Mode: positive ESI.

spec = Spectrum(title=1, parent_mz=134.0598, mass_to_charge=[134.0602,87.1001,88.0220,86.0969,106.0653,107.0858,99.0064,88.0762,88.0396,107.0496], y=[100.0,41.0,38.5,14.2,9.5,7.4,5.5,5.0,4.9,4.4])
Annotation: Ion C8H8NO+, likely [M+H]+ of C8H7NO; structure open. tR 533 s. Collision energy 30.

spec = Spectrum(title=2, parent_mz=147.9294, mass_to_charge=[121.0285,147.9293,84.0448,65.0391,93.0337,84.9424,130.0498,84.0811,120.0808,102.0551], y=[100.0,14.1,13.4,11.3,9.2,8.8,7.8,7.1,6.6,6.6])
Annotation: No formula scored well. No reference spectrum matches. The spectrum may be mixed. tR 496 s. Collision energy 30.

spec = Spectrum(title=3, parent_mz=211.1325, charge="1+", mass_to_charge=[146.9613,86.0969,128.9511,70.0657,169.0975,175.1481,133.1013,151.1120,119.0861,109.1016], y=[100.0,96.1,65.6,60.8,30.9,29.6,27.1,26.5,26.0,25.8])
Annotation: Low-mass fragments fit 169.0975 C8H13N2O2+, 151.1120 C10H15O+, 133.1013 C10H13+, 119.0861 C9H11+, 109.1016 C8H13+, 86.0969 C5H12N+. No formula scored well. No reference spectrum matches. The spectrum may be mixed. tR 573 s. Collision energy 30.

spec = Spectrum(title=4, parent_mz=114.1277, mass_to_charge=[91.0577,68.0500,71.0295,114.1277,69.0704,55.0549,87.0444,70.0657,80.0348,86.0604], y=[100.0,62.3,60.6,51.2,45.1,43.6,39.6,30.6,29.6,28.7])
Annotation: Ion C7H16N+, likely [M+H]+ of C7H15N; structure open. The spectrum may be mixed. tR 468 s. Collision energy 30.

spec = Spectrum(title=5, parent_mz=243.1122, charge="1+", mass_to_charge=[187.1230,215.1181,102.0553,86.0969,84.0448,160.1120,132.1017,112.0508,197.1284,197.0896], y=[100.0,66.0,23.9,22.1,17.7,17.5,16.1,15.3,7.1,6.6], annotation=["C12H15N2+ (C2O2 lost)","C13H15N2O+ (CO lost)","C4H8NO2+ (C10H7N lost)","","C4H6NO+ (C10H9NO lost)","C11H14N+ (C3HNO2 lost)","","","",""])
Annotation: Best ion formula, uncertain: C14H15N2O2+. Estimated probability 0.72. tR 491 s. Collision energy 30.
Structure candidates, most likely first: cyclo(-L-Phe-D-6-Hyp), O=C1C(Cc2ccccc2)N=C(O)C2(O)CCCN12 as [M+H-H2O]+ 0.25; cyclo(6,7-en-Pro-Phe), O=C1NC(Cc2ccccc2)C(=O)N2CCC=C12 as [M+H]+ 0.15; 3S-hydroxylcyclo(S-Pro-S-Phe), O=C1NC(Cc2ccccc2)C(=O)N2C(O)CCC12 as [M+H-H2O]+ 0.07; not listed 0.53

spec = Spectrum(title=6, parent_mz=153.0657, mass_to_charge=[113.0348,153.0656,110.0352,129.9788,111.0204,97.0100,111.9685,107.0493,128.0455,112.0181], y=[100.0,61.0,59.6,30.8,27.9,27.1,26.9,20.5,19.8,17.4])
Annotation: Ion C7H9N2O2+, likely [M+H]+ of C7H8N2O2; structure open. The spectrum may be mixed. tR 594 s. Collision energy 30.

spec = Spectrum(title=7, parent_mz=394.1602, charge="1+", mass_to_charge=[166.0862,114.0552,120.0808,88.0398,86.0606,235.1081,246.0761,200.0708,221.0921,149.0227], y=[100.0,76.5,75.4,58.0,30.5,23.8,18.0,16.5,14.6,11.8], annotation=["C9H12NO2+","C5H8NO2+","C8H10N+","C3H6NO2+","C4H8NO+","C12H15N2O3+ (C6H9NO4 lost)","C13H12NO4+ (C5H12N2O3 lost)","C12H10NO2+ (C6H14N2O5 lost)","C11H13N2O3+ (C7H11NO4 lost)","C8H5O3+"])
Annotation: Ion C18H24N3O7+, likely [M+H]+ of C18H23N3O7; structure open. Estimated probability 0.74. tR 506 s. Collision energy 30.

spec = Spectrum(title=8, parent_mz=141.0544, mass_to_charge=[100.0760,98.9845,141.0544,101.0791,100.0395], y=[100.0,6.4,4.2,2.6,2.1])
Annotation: The ion is C7H9O3+. Another ion of the same compound would help confirm this. Much of the strong signal is not assigned to this ion. The spectrum may be mixed. tR 521 s. Collision energy 30.

spec = Spectrum(title=9, parent_mz=301.2115, mass_to_charge=[99.0807,301.2116,196.1694,81.0703,241.1904,243.1224,85.0288,130.0863,84.0811,60.0815], y=[100.0,37.5,23.4,18.0,16.7,12.6,11.8,11.0,10.9,10.3], annotation=["C6H11O+","C15H29N2O4+ (precursor)","C12H22NO+ (C3H7NO3 lost)","C6H9+","C13H25N2O2+ (C2H4O2 lost)","","C4H5O2+","C6H12NO2+ (C9H17NO2 lost)","C5H10N+","C3H10N+"])
Annotation: Ion C15H29N2O4+, likely [M+H]+ of C15H28N2O4; structure open. Estimated probability 0.79. The spectrum may be mixed. tR 482 s. Collision energy 30.
Structure candidates for C15H28N2O4 [M+H]+, most likely first: CCCCCCC(=O)NCCCCC(NC(C)=O)C(=O)O (in silico) 0.20; not listed 0.80

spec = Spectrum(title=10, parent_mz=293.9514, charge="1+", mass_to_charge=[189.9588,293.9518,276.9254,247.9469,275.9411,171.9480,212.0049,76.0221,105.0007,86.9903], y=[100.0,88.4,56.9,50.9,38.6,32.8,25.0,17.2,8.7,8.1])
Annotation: Reads as inorganic or metal-containing ion. Estimated probability 0.80. tR 495 s. Collision energy 30.

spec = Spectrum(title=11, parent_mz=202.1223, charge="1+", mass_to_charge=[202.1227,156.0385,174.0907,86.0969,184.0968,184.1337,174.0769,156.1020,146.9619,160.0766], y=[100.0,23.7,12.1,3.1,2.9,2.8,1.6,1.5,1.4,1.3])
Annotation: Best ion formula, uncertain: C13H16NO+. tR 529 s. Collision energy 30.

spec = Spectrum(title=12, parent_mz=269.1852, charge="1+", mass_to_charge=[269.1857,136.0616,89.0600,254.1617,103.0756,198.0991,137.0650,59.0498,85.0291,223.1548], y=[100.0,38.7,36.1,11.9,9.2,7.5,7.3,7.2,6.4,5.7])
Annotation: Low-mass fragments fit 103.0756 C5H11O2+, 89.0600 C4H9O2+, 85.0291 C4H5O2+, 59.0498 C3H7O+. No formula scored well. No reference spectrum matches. tR 453 s. Collision energy 30.

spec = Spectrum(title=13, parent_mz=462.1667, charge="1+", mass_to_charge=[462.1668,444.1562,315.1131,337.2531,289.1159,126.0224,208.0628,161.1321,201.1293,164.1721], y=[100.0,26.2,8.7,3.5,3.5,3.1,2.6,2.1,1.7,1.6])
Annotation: Mass differences fit H2O to 444.1562. Low-mass fragments fit 161.1321 C12H17+. Formula candidates: C20H29N3NaO6S+ (84% of fragment height). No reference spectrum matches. tR 605 s. Collision energy 30.

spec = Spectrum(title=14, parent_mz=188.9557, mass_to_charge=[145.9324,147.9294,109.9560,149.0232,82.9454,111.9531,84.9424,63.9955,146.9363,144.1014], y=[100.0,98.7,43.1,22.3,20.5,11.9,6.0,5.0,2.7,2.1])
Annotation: Reads as inorganic or metal-containing ion. Estimated probability 0.80. The spectrum may be mixed. tR 450 s. Collision energy 30.

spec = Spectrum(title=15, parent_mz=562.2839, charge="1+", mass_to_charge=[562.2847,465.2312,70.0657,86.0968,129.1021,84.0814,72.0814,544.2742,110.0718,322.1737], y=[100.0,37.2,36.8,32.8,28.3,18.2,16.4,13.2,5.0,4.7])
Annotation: Mass differences fit H2O to 544.2742. Low-mass fragments fit 129.1021 C6H13N2O+, 86.0968 C5H12N+, 84.0814 C5H10N+, 72.0814 C4H10N+, 70.0657 C4H8N+. No formula scored well. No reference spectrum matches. tR 483 s. Collision energy 30.

spec = Spectrum(title=16, parent_mz=519.1147, charge="1+", mass_to_charge=[304.0720,475.1272,299.0609,194.0423,70.0658,315.0623,297.0523,201.0630,184.0037,338.0954], y=[100.0,53.7,34.0,31.4,23.2,18.8,18.2,17.6,15.4,14.4], annotation=["","C19H24N4NaO7S+ (CO2 lost)","","C7H9NNaO4+","C4H8N+","","","","",""])
Annotation: Ion C20H24N4NaO9S+, likely [M+Na]+ of C20H24N4O9S; structure open. Another ion of the same compound would help confirm this. Estimated probability 0.75. tR 479 s. Collision energy 30.

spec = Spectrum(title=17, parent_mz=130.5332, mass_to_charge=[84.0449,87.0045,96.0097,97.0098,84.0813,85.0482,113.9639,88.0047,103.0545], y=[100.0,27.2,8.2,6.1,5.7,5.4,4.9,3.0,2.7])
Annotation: No formula scored well. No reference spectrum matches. The spectrum may be mixed. tR 587 s. Collision energy 30.

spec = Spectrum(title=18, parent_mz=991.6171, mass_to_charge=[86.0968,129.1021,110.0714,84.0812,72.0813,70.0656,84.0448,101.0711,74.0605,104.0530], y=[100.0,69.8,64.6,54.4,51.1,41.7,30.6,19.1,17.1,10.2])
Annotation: Low-mass fragments fit 129.1021 C6H13N2O+, 110.0714 C5H8N3+, 101.0711 C4H9N2O+, 86.0968 C5H12N+, 84.0812 C5H10N+, 84.0448 C4H6NO+, 74.0605 C3H8NO+, 72.0813 C4H10N+, 70.0656 C4H8N+. No formula scored well. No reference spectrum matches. The spectrum may be mixed. tR 487 s. Collision energy 30.

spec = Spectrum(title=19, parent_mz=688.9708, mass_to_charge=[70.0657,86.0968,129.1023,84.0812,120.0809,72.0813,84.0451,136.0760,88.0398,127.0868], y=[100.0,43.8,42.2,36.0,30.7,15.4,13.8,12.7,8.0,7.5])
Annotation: Low-mass fragments fit 136.0760 C8H10NO+, 129.1023 C6H13N2O+, 127.0868 C6H11N2O+, 120.0809 C8H10N+, 88.0398 C3H6NO2+, 86.0968 C5H12N+, 84.0812 C5H10N+, 84.0451 C4H6NO+, 72.0813 C4H10N+, 70.0657 C4H8N+. No formula scored well. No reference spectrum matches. The spectrum may be mixed. tR 539 s. Collision energy 30.

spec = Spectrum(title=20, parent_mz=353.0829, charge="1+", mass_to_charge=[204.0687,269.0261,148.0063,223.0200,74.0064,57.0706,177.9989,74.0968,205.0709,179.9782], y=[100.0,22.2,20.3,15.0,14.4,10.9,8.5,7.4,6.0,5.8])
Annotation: Low-mass fragments fit 74.0968 C4H12N+, 57.0706 C4H9+. Formula candidates: C12H21N2O6S2+ (95% of fragment height). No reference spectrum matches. tR 500 s. Collision energy 30.

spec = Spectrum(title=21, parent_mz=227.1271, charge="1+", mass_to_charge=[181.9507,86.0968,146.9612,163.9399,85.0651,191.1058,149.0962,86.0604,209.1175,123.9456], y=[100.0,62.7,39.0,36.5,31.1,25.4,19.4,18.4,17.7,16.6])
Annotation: Mass differences fit H2O to 209.1175, 2 H2O to 191.1058. Low-mass fragments fit 149.0962 C10H13O+, 86.0968 C5H12N+, 85.0651 C5H9O+. No formula scored well. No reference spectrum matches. tR 455 s. Collision energy 30.

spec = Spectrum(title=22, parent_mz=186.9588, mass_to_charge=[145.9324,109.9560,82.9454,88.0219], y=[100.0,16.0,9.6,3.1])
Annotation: Reads as inorganic or metal-containing ion. Estimated probability 0.65. tR 450 s. Collision energy 30.

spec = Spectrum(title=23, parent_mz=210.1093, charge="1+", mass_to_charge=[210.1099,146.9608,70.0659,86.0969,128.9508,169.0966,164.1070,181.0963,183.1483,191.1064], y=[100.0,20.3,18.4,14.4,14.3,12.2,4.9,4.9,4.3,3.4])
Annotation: Best ion formula, uncertain: C9H17NNaO3+. Another ion of the same compound would help confirm this. tR 493 s. Collision energy 30.

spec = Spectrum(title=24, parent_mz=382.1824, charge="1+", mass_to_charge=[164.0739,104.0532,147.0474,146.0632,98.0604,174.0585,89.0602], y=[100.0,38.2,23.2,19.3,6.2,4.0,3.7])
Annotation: Formula candidates: C23H28NO2S+ (87% of fragment height). The first would be C23H27NO2S as [M+H]+. Assuming C23H28NO2S+: fragment formulas: 164.0739 C6H14NO2S+, 147.0474 C6H11O2S+, 146.0632 C6H12NOS+, 104.0532 C4H10NS+, 98.0604 C5H8NO+. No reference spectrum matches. tR 608 s. Collision energy 30.

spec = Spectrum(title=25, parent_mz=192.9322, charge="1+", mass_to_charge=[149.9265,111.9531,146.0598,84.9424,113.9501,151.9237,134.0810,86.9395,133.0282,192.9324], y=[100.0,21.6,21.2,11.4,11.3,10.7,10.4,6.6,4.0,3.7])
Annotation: Mass differences fit HNCO to 149.9265. No formula scored well. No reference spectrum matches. tR 450 s. Collision energy 30.

spec = Spectrum(title=26, parent_mz=346.1754, charge="1+", mass_to_charge=[201.1231,286.9925,155.1180,287.1014,187.1072,86.0968,328.1656,70.0655,301.1190,102.0915], y=[100.0,37.7,33.7,23.9,23.6,22.0,18.2,16.1,10.6,10.5], annotation=["C9H17N2O3+ (C9H7NO lost)","","C8H15N2O+ (C10H9NO3 lost)","","C8H15N2O3+ (C10H9NO lost)","C5H12N+","C18H22N3O3+ (H2O lost)","C4H8N+","C16H17N2O4+ (C2H7N lost)","C5H12NO+"])
Annotation: Best ion formula, uncertain: C18H24N3O4+. Estimated probability 0.70. tR 452 s. Collision energy 30.

spec = Spectrum(title=27, parent_mz=202.0858, charge="1+", mass_to_charge=[160.0754,156.0383,202.0861,170.0598,161.0788,86.0969,146.9610,184.1331,174.0756,155.0452], y=[100.0,36.4,18.1,6.4,4.9,4.6,4.3,3.7,2.5,2.3], annotation=["C10H10NO+ (C2H2O lost)","","C12H12NO2+ (precursor)","C11H8NO+ (CH4O lost)","","","","","",""])
Annotation: Best ion formula, uncertain: C12H12NO2+. Estimated probability 0.59. tR 479 s. Collision energy 30.

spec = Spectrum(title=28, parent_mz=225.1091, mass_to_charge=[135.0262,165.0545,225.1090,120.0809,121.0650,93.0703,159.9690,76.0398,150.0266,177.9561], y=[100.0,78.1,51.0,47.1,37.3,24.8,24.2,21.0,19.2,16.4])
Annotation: Low-mass fragments fit 76.0398 C2H6NO2+. No formula scored well. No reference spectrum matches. tR 498 s. Collision energy 30.

spec = Spectrum(title=29, parent_mz=280.1902, mass_to_charge=[149.0233,57.0706,150.0266,167.0338,58.0740], y=[100.0,30.7,20.5,3.6,3.0], annotation=["C8H5O3+ (C8H21N lost)","C4H9+","","",""])
Annotation: Best ion formula, uncertain: C16H26NO3+. Another ion of the same compound would help confirm this. Estimated probability 0.73. The spectrum may be mixed. tR 576 s. Collision energy 30.

spec = Spectrum(title=30, parent_mz=268.9642, mass_to_charge=[123.0555,136.0618,133.1011,147.1166,151.1115,137.0660,228.2333,227.1440,211.1120,131.0854], y=[100.0,72.5,9.2,8.6,6.3,5.4,3.5,2.9,2.7,2.4], annotation=["C6H7N2O+ (C2HCl3O lost)","","","","","","","","",""])
Annotation: Best ion formula, uncertain: C8H8Cl3N2O2+. Estimated probability 0.51. tR 554 s. Collision energy 30.
Structure candidates for C8H7Cl3N2O2 [M+H]+, most likely first: N-(2,2,2-trichloro-1-hydroxyethyl)pyridine-3-carboxamide, O=C(NC(O)C(Cl)(Cl)Cl)c1cccnc1 0.34; not listed 0.66

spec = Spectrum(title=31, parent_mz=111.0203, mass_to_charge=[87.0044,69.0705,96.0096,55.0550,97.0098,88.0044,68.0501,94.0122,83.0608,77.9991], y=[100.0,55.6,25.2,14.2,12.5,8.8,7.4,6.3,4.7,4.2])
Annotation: No formula scored well. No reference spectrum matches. The spectrum may be mixed. tR 517 s. Collision energy 30.

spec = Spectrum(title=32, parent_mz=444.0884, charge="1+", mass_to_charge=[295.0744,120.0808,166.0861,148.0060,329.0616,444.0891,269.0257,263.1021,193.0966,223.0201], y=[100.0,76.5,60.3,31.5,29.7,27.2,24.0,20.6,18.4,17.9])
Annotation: Formula candidates: C17H22N3O7S2+ (100% of fragment height). The first would be C17H21N3O7S2 as [M+H]+. Assuming C17H22N3O7S2+: assigned ions: 329.0616 C13H17N2O4S2+, 295.0744 C13H15N2O4S+, 269.0257 C7H13N2O5S2+, 263.1021 C13H15N2O4+, 193.0966 C10H13N2O2+, 166.0861 C9H12NO2+, 148.0060 C4H6NO3S+, 120.0808 C8H10N+. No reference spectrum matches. tR 452 s. Collision energy 30.

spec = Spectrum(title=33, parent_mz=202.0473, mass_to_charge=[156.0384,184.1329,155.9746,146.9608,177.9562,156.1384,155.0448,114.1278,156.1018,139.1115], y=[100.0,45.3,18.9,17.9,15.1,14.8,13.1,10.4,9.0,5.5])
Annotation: Best ion formula, uncertain: C9H9NNaO3+. Another ion of the same compound would help confirm this. tR 471 s. Collision energy 30.

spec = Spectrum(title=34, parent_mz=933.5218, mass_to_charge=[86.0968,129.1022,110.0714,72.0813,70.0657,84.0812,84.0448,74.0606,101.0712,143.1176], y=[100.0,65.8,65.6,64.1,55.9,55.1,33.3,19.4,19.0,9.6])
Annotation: Low-mass fragments fit 129.1022 C6H13N2O+, 110.0714 C5H8N3+, 101.0712 C4H9N2O+, 86.0968 C5H12N+, 84.0812 C5H10N+, 84.0448 C4H6NO+, 74.0606 C3H8NO+, 72.0813 C4H10N+, 70.0657 C4H8N+. No formula scored well. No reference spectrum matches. The spectrum may be mixed. tR 484 s. Collision energy 30.

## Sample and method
Sample origin: Mus musculus
Instrument: Thermo Q Exactive Orbitrap
Strain: C57BL/6
Material: kidney
Time: day 21 after surgery
Method: positive mode
Treatment: unilateral ischemia-reperfusion (UIR)
Sample: fg-4592(10 mg/kg): 10
Study: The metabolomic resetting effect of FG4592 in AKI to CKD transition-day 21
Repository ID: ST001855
